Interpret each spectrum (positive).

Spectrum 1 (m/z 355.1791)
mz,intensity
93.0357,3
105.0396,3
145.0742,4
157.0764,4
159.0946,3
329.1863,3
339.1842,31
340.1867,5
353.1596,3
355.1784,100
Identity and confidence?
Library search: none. Formula candidates: C17H28N2O4P+ (32% of fragment height). By mass alone: 157.0764 C10H9N2+. Retention 3.5 min.

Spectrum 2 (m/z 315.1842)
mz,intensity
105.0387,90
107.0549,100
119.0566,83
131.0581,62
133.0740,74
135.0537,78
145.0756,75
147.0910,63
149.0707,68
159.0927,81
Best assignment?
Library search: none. No formula scored well. By mass alone: 145.0756 C9H9N2+. Retention 3.6 min.

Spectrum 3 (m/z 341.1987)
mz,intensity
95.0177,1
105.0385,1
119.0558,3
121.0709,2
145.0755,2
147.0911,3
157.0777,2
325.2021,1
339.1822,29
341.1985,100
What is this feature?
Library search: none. No formula scored well. By mass alone: 145.0755 C9H9N2+. Retention 3.6 min.

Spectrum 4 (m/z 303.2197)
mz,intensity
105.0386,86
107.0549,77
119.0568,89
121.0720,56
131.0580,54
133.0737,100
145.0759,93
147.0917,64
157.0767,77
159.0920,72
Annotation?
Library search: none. No formula scored well. By mass alone: 145.0759 C9H9N2+. Retention 3.6 min.

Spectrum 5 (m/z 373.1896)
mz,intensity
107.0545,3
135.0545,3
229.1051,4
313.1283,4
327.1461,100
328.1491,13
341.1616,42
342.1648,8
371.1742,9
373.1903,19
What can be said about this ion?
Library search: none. Formula candidates: C17H30N2O5P+ (51% of fragment height). Losses from the precursor: CH4O to 341.1616, C2H6O to 327.1461. Retention 3.6 min.

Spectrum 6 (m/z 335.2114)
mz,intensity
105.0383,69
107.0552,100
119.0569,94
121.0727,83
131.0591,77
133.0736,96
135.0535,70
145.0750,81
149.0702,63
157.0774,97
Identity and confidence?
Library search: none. No formula scored well. Retention 3.6 min.

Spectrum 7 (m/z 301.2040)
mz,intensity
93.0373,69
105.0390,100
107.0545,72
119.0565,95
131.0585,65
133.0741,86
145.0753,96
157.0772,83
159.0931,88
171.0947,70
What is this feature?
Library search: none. No formula scored well. Retention 3.6 min.

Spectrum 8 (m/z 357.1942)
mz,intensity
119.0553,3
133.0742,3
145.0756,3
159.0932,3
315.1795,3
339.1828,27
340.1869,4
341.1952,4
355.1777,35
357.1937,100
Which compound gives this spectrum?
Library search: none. Formula candidates: C17H30N2O4P+ (51% of fragment height). If right, neutral C17H29N2O4P, [M+H]+. If C17H30N2O4P+: fragments: 339.1828 C17H28N2O3P+, 145.0756 C9H9N2+. Losses from the precursor: H2O to 339.1828. Retention 3.6 min.

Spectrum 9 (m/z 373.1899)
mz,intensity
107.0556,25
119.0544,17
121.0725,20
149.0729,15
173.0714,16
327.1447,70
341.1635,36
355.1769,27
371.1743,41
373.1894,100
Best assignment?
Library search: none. No formula scored well. Losses from the precursor: CH4O to 341.1635. Retention 3.6 min.

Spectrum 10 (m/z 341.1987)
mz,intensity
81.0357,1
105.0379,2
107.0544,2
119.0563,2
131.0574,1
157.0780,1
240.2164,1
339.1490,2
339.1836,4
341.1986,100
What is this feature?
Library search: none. No formula scored well. Retention 3.7 min.

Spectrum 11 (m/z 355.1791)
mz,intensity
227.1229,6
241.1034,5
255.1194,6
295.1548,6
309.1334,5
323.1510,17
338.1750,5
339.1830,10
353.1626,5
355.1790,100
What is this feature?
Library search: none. No formula scored well. Losses from the precursor: CH4O to 323.1510. Retention 3.7 min.

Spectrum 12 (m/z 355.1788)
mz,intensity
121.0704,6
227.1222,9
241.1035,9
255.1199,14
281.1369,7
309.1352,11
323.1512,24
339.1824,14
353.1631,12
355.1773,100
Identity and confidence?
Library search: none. No formula scored well. Losses from the precursor: CH4O to 323.1512, C2H6O to 309.1352. Retention 3.7 min.

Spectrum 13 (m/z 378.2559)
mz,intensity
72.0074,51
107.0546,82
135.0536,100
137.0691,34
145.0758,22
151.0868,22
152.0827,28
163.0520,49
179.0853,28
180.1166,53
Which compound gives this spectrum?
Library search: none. No formula scored well. By mass alone: 151.0868 C8H11N2O+, 145.0758 C9H9N2+. Retention 3.7 min.

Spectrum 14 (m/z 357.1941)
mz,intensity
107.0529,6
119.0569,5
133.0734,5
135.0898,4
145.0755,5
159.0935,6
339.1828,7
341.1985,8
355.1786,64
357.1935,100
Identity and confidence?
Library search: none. Formula candidates: C17H30N2O4P+ (55% of fragment height). If right, neutral C17H29N2O4P, [M+H]+. If C17H30N2O4P+: peaks explained: 339.1828 C17H28N2O3P+, 145.0755 C9H9N2+. Losses from the precursor: H2O to 339.1828. Retention 3.8 min.

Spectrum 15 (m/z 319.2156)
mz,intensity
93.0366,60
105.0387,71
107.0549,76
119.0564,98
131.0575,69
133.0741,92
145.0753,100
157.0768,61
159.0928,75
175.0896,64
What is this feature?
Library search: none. No formula scored well. Retention 3.8 min.

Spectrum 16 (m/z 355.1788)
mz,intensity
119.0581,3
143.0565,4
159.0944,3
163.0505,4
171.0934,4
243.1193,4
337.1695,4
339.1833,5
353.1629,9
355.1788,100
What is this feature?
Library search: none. Formula candidates: C17H28N2O4P+ (61% of fragment height). If right, neutral C17H27N2O4P, [M+H]+. Retention 3.8 min.

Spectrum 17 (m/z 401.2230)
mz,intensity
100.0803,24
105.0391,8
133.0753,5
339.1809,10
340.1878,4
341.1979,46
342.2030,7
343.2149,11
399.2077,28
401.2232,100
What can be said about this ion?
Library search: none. No formula scored well. Retention 3.8 min.

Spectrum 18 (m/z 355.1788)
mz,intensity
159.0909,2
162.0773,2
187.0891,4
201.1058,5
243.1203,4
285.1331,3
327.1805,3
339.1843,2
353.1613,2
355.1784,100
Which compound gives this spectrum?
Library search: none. No formula scored well. Retention 3.8 min.

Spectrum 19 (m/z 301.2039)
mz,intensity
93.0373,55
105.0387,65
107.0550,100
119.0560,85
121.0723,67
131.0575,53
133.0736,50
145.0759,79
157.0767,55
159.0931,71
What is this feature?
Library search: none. No formula scored well. By mass alone: 145.0759 C9H9N2+. Retention 3.8 min.

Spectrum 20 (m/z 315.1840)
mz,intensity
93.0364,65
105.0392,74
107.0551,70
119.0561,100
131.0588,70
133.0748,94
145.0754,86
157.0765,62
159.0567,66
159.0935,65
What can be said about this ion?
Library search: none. No formula scored well. By mass alone: 157.0765 C10H9N2+. Retention 3.8 min.

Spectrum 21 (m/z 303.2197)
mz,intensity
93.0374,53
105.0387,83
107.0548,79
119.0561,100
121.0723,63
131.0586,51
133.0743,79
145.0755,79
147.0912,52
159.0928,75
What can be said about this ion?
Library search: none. No formula scored well. Retention 3.9 min.

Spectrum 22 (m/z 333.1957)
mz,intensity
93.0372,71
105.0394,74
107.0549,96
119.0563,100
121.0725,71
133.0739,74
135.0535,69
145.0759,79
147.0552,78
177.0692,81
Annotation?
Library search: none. No formula scored well. By mass alone: 145.0759 C9H9N2+. Retention 3.9 min.

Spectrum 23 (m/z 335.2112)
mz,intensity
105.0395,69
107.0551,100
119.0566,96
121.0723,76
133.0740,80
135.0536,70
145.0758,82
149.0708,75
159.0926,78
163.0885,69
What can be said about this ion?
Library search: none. No formula scored well. By mass alone: 145.0758 C9H9N2+. Retention 3.9 min.

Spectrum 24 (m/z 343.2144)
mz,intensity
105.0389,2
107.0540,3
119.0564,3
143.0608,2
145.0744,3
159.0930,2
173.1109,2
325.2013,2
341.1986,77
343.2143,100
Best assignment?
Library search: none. Formula candidates: C17H32N2O3P+ (42% of fragment height). Retention 3.9 min.

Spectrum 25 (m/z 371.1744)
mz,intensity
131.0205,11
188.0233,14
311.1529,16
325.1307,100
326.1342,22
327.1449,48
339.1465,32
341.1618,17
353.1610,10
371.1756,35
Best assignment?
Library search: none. No formula scored well. Losses from the precursor: CH4O to 339.1465, C2H6O to 325.1307, C2H4O2 to 311.1529. Retention 3.9 min.

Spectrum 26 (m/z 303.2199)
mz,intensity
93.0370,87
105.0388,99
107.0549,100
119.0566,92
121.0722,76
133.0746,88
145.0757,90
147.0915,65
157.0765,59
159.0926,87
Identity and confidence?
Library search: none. No formula scored well. By mass alone: 157.0765 C10H9N2+. Retention 3.9 min.

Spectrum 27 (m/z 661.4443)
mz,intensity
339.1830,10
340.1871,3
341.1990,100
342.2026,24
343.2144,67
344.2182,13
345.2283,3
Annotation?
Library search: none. Formula candidates: C37H61N2O8+ (100% of fragment height). Retention 3.9 min.

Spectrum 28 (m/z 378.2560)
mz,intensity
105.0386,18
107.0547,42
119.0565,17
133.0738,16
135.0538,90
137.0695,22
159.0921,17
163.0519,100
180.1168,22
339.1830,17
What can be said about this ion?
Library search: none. No formula scored well. Retention 3.9 min.

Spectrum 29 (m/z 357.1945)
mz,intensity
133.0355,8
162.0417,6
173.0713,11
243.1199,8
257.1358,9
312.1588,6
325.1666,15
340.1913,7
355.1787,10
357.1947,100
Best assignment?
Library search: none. Formula candidates: C17H30N2O4P+ (44% of fragment height). If right, neutral C17H29N2O4P, [M+H]+. If C17H30N2O4P+: assigned ions: 325.1666 C16H26N2O3P+, 173.0713 C10H9N2O+. Losses from the precursor: CH4O to 325.1666. Retention 4.0 min.

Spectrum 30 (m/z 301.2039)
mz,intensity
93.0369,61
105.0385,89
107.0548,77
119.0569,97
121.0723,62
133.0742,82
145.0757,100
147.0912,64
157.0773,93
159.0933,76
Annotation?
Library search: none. No formula scored well. By mass alone: 145.0757 C9H9N2+. Retention 4.0 min.

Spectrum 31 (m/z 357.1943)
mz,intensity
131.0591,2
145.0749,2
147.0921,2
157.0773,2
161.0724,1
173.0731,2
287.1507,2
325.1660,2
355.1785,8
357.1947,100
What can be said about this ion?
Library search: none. Formula candidates: C17H30N2O4P+ (44% of fragment height). If right, neutral C17H29N2O4P, [M+H]+. Retention 4.0 min.

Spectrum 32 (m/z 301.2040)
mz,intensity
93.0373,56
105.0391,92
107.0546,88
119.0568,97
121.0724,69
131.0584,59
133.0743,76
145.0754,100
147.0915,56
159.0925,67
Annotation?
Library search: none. No formula scored well. Retention 4.0 min.

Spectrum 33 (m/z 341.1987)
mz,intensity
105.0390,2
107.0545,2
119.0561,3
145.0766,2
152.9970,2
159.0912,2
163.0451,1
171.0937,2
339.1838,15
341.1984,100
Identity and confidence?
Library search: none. No formula scored well. By mass alone: 145.0766 C9H9N2+. Retention 4.0 min.

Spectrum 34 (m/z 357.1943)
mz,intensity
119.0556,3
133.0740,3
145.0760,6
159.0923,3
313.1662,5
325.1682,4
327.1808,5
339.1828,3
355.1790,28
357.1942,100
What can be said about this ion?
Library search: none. Formula candidates: C17H30N2O4P+ (43% of fragment height). If right, neutral C17H29N2O4P, [M+H]+. If C17H30N2O4P+: main product ions: 339.1828 C17H28N2O3P+, 325.1682 C16H26N2O3P+, 145.0760 C9H9N2+. Losses from the precursor: H2O to 339.1828, CH4O to 325.1682. Retention 4.0 min.

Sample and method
Sample origin: Sarcophyton glaucum
MS platform: maXis
Study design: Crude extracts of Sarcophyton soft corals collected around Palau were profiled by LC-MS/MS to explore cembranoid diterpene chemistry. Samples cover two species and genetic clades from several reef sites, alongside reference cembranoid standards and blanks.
Latitude and longitude as deposited: 7.27 N, 134.53 E
Method: C18 reverse phase, ESI positive, maXis
Setting: Short Drop-Off
Strain: S. glaucum clade F
Material: soft coral crude extract
Extract: dichloromethane-methanol (1:1)
Data set: Sarcophyton coral samples from Palau
Keywords: Sarcophyton, cembrane, cembranoid, terpene, diterpene, Palau
